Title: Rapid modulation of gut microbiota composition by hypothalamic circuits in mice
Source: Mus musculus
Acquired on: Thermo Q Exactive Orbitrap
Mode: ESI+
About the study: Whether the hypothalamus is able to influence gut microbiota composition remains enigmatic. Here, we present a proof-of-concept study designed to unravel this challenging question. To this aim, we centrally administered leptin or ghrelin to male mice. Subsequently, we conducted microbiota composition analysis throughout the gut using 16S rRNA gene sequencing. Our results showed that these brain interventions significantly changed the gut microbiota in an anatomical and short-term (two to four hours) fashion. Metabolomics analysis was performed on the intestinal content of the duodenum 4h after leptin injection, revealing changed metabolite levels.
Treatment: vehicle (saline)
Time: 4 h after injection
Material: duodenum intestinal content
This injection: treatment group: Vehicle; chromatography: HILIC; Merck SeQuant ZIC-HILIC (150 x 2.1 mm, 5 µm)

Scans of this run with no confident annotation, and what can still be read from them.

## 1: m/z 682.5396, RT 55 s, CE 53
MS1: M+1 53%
MZ 55.0546 INT 40 C4H7+
MZ 65.0388 INT 21 C5H5+
MZ 67.0544 INT 94 C5H7+
MZ 69.0700 INT 16 C5H9+
MZ 79.0542 INT 50 C6H7+
MZ 81.0700 INT 49 C6H9+
MZ 91.0543 INT 76 C7H7+
MZ 92.0036 INT 27
MZ 93.0699 INT 30 C7H9+
MZ 95.0493 INT 28 C6H7O+
MZ 95.0856 INT 33 C7H11+
MZ 105.0701 INT 27 C8H9+
MZ 117.0699 INT 16 C9H9+
MZ 129.0698 INT 14 C10H9+
MZ 337.2740 INT 100 C21H37O3+
MZ 385.2744 INT 15 C25H37O3+
MZ 665.5082 INT 18
MZ 682.5425 INT 21 C43H72NO5+ precursor
ID: Likely formula C43H68O5 ([M+NH4]+, ion C43H72NO5+). Class: Glycerolipids.

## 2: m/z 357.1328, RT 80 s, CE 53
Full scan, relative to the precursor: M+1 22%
MZ 55.0546 INT 16 C4H7+
MZ 65.0388 INT 11 C5H5+
MZ 66.0465 INT 15
MZ 67.0544 INT 22 C5H7+
MZ 69.0699 INT 11 C5H9+
MZ 81.0701 INT 21 C6H9+
MZ 91.0542 INT 15 C7H7+
MZ 93.0700 INT 12 C7H9+
MZ 94.0414 INT 44 C6H6O+•
MZ 95.0492 INT 11 C6H7O+
MZ 95.0855 INT 15 C7H11+
MZ 105.0701 INT 11 C8H9+
MZ 122.0363 INT 29 C7H6O2+•
MZ 137.0599 INT 100 C8H9O2+
MZ 151.0392 INT 13 C8H7O3+
MZ 268.2266 INT 16
MZ 339.2535 INT 12
MZ 357.1342 INT 50 C20H21O6+ precursor
ID: Tentative composition C20H21O6+.

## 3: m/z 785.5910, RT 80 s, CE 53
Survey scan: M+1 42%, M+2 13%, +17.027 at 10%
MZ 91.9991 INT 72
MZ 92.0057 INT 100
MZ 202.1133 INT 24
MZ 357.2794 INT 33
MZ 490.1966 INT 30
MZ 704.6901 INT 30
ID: Tentative composition C48H81O8+. This scan alone may not settle the call. Much of the strong signal is not assigned to this ion.

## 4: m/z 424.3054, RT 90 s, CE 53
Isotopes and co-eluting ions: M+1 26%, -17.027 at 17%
MZ 55.0546 INT 30 C4H7+
MZ 79.0544 INT 39 C6H7+
MZ 91.0543 INT 86 C7H7+
MZ 92.0035 INT 100
MZ 93.0699 INT 44 C7H9+
MZ 95.0491 INT 40 C6H7O+
MZ 105.0700 INT 50 C8H9+
MZ 107.0855 INT 32 C8H11+
MZ 128.0620 INT 28 C10H8+•
MZ 143.0856 INT 38 C11H11+
MZ 155.0855 INT 27 C12H11+
MZ 183.1173 INT 31 C14H15+
MZ 335.2336 INT 29
MZ 353.2461 INT 81
MZ 371.2595 INT 53 C24H35O3+ loss of 2 H2O + NH3
MZ 389.2686 INT 89 C24H37O4+ loss of H2O + NH3
MZ 407.2787 INT 35 C24H39O5+ loss of NH3
MZ 424.3050 INT 76 C24H42NO5+ precursor
ID: Likely formula C24H38O5 ([M+NH4]+, ion C24H42NO5+). Class: Steroids and steroid derivatives.
Candidates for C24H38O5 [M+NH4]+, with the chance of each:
- 7-Ketodeoxycholic acid, CC(CCC(=O)O)C1CCC2C3C(=O)CC4CC(O)CCC4(C)C3CC(O)C12C: 26%
- 3alpha,12beta-Dihydroxy-11-oxo-5beta-cholan-24-oic Acid, CC(CCC(=O)O)C1CCC2C3CCC4CC(O)CCC4(C)C3C(=O)C(O)C12C: 3%
- other: 71%

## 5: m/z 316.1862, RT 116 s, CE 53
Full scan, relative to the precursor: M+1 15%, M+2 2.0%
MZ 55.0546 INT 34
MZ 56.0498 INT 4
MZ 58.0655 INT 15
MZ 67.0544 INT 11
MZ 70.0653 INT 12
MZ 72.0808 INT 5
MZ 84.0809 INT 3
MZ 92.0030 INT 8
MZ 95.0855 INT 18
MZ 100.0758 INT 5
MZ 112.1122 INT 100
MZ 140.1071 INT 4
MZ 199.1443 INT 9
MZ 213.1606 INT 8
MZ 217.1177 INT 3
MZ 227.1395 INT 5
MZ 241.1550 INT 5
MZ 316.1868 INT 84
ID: Small ions: 112.1122 C7H14N+, 95.0855 C7H11+, 70.0653 C4H8N+, 67.0544 C5H7+, 58.0655 C3H8N+, 55.0546 C4H7+. Ranked ion formulas (unconfirmed): C14H26N3O5+ (93% of fragment height).

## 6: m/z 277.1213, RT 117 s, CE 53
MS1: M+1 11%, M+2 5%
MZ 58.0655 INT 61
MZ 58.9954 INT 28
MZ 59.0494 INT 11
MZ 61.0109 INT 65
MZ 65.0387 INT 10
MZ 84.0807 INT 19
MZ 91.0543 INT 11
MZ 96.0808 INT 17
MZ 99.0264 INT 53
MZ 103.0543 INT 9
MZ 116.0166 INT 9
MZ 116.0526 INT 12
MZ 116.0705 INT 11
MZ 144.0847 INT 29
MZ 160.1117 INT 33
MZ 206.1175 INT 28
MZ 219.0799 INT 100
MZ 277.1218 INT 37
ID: Ranked ion formulas (unconfirmed): C11H21N2O4S+ (88% of fragment height). The first would be C11H20N2O4S as [M+H]+. Under C11H21N2O4S+: peaks explained: 219.0799 C8H15N2O3S+, 144.0847 C7H14NS+, 116.0705 C5H10NO2+, 116.0526 C5H10NS+, 116.0166 C4H6NOS+, 103.0543 C8H7+, 99.0264 C5H7S+, 96.0808 C6H10N+, 91.0543 C7H7+, 84.0807 C5H10N+, 65.0387 C5H5+, 61.0109 C2H5S+, 59.0494 C3H7O+, 58.9954 C2H3S+, 58.0655 C3H8N+.

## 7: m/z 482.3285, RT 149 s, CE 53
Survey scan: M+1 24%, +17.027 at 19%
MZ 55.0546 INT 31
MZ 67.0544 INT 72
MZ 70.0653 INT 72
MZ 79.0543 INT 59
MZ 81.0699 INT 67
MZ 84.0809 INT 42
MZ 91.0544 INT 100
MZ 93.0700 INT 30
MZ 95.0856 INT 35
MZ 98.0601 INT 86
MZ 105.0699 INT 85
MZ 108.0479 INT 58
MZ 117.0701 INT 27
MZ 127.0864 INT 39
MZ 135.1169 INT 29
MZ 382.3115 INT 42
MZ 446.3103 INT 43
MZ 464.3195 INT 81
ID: Mass differences fit H2O to 464.3195. Ranked ion formulas (unconfirmed): C27H48NO4S+ (92% of fragment height). Under C27H48NO4S+: assigned ions: 464.3195 C27H46NO3S+, 446.3103 C27H44NO2S+, 382.3115 C26H40NO+, 135.1169 C10H15+, 117.0701 C9H9+, 108.0479 C3H10NOS+, 105.0699 C8H9+, 98.0601 C5H8NO+, 95.0856 C7H11+, 93.0700 C7H9+, 91.0544 C7H7+, 84.0809 C5H10N+, 81.0699 C6H9+, 79.0543 C6H7+, 70.0653 C4H8N+, 67.0544 C5H7+, 55.0546 C4H7+.

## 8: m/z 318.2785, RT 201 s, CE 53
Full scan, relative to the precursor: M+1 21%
MZ 58.0654 INT 16 C3H8N+
MZ 65.0387 INT 8 C5H5+
MZ 67.9269 INT 6
MZ 91.0543 INT 100 C7H7+
MZ 98.1356 INT 6
MZ 126.9313 INT 7
MZ 183.1748 INT 8 C12H23O+
MZ 281.2140 INT 7
MZ 318.2776 INT 41 C21H36NO+ precursor
ID: Likely formula C21H36NO ([M]+, ion C21H36NO+). Class: Benzene and substituted derivatives.
Candidates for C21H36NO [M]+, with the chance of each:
- CC(=O)CCCCCCCCCC[N+](C)(C)Cc1ccccc1 (in silico): 22%
- other: 78%
